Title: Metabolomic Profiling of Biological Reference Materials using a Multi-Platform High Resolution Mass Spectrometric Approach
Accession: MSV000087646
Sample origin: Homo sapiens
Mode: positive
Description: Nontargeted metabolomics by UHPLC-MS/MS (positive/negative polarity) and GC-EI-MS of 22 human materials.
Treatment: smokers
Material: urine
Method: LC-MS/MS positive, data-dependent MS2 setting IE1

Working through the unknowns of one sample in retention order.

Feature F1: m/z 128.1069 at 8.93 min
- 57.045 = 245
- 57.070 = 1108 C4H9+ loss of C3H5NO
- 82.065 = 944 C5H8N+ loss of C2H6O
- 82.073 = 140
- 83.085 = 124 C6H11+ loss of CH3NO
- 85.065 = 235 C5H9O+ loss of C2H5N
- 86.096 = 406 C5H12N+ loss of C2H2O
- 100.076 = 185 C5H10NO+ loss of C2H4
- 105.003 = 123
- 128.107 = 10000 C7H14NO+ precursor
Identity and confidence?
C7H14NO+; most likely C7H13NO as [M+H]+. No structure assigned.

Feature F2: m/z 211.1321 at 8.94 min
- 69.070 = 4397 C5H9+ loss of C7H10O3
- 99.080 = 9602 C6H11O+ loss of C6H8O2
- 133.101 = 4484 C10H13+ loss of C2H6O3
- 147.116 = 4209 C11H15+ loss of CH2O2 + H2O
- 155.106 = 5162 C9H15O2+ loss of C3H4O
- 175.111 = 6001 C12H15O+ loss of 2 H2O
- 193.100 = 7126
- 193.121 = 8806
- 194.118 = 10000
- 211.130 = 8644
Which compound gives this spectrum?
Best ion formula, uncertain: C12H19O3+.

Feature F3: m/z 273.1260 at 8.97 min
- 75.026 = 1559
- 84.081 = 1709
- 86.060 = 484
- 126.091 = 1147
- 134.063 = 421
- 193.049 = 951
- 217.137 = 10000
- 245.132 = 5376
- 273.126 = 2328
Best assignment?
Precursor loses CO to 245.132. Ranked ion formulas (unconfirmed): C12H21N2O3S+ 0.86. If right, neutral C12H20N2O3S, [M+H]+. Under C12H21N2O3S+: fragments: 245.132 C11H21N2O2S+, 217.137 C10H21N2OS+, 134.063 C5H12NOS+, 126.091 C7H12NO+, 86.060 C4H8NO+, 84.081 C5H10N+, 75.026 C3H7S+. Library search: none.

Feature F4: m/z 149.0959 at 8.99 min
- 79.054 = 1304 C6H7+ loss of C4H6O
- 93.070 = 3277 C7H9+ loss of C3H4O
- 103.054 = 2300 C8H7+ loss of C2H6O
- 107.086 = 1492 C8H11+ loss of C2H2O
- 121.028 = 1677
- 121.065 = 1976 C8H9O+ loss of C2H4
- 121.101 = 1423 C9H13+ loss of CO
- 131.049 = 3330
- 131.085 = 1309 C10H11+ loss of H2O
- 149.096 = 10000 C10H13O+ precursor
Best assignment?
Ion formula C10H13O+; adduct and structure open.

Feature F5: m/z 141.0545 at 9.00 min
- 67.054 = 734 C5H7+ loss of C2H2O3
- 81.033 = 473 C5H5O+ loss of C2H4O2
- 95.013 = 430 C5H3O2+ loss of C2H6O
- 95.049 = 541 C6H7O+ loss of CH2O2
- 95.060 = 311
- 95.085 = 913
- 113.060 = 1715 C6H9O2+ loss of CO
- 123.044 = 373 C7H7O2+ loss of H2O
- 126.031 = 1393 C6H6O3+•
- 141.055 = 10000 C7H9O3+ precursor
Which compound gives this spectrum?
C7H9O3+; most likely C7H8O3 as [M+H]+. No structure assigned.
Ranked candidates for C7H8O3 [M+H]+: 2,4,6-trihydroxytoluene, Cc1c(O)cc(O)cc1O 17% | 5-Methoxyresorcinol, COc1cc(O)cc(O)c1 10% | something else 73%

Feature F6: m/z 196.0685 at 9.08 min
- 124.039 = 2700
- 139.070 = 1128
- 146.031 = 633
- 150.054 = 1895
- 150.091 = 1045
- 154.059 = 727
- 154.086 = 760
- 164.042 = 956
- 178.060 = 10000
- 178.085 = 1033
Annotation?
No formula scored well. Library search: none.

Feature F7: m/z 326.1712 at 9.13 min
- 115.050 = 1510 C4H7N2O2+
- 116.071 = 2203 C5H10NO2+
- 137.060 = 936 C8H9O2+ loss of C7H15N3O3
- 148.060 = 971 C5H10NO4+ loss of C10H14N2O
- 155.118 = 2856 C8H15N2O+ loss of C7H9NO4
- 165.054 = 1316 C9H9O3+ loss of C6H15N3O2
- 165.091 = 1243 C10H13O2+ loss of C5H11N3O3
- 179.070 = 815 C10H11O3+ loss of C5H13N3O2
- 183.113 = 10000 C9H15N2O2+ loss of C6H9NO3
- 326.167 = 3042
Best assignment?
Best ion formula, uncertain: C15H24N3O5+.

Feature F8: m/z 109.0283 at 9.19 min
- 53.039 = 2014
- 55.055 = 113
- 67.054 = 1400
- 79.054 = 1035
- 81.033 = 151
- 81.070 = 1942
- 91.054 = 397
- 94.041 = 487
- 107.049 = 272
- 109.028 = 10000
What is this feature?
Best ion formula, uncertain: C6H5O2+.
